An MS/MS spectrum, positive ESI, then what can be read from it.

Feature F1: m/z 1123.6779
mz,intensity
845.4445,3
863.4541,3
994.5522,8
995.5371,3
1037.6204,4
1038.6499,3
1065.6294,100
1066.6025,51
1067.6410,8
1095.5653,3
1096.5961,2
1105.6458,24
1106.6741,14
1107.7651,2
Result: Tentatively Aureobasidin A, CCC(C)C1NC(=O)C2CCCN2C(=O)C(Cc2ccccc2)N(C)C(=O)C(Cc2ccccc2)NC(=O)C(C(C)C)N(C)C(=O)C(C(C)CC)OC(=O)C(C(C)(C)O)N(C)C(=O)C(CC(C)C)NC(=O)C(C(C)C)N(C)C1=O or a related isomer (C60H92N8O11, [M+Na]+). A better scan would help confirm this. RT = 53.3 min CE 35.
Peak assignments: 994.5522 = C54H77N5NaO11+
Structure candidates for C60H92N8O11 [M+Na]+, most likely first: 0.68 Aureobasidin A, CCC(C)C1NC(=O)C2CCCN2C(=O)C(Cc2ccccc2)N(C)C(=O)C(Cc2ccccc2)NC(=O)C(C(C)C)N(C)C(=O)C(C(C)CC)OC(=O)C(C(C)(C)O)N(C)C(=O)C(CC(C)C)NC(=O)C(C(C)C)N(C)C1=O | 0.32 none of these

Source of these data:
Species named by the depositors: Cucurbita maxima
Acquired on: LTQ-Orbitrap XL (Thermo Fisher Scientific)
Run details: tissue: fruit; treatment: boiled; organism: Cucurbita maxima
Project: LC-MS analysis of boiled squash
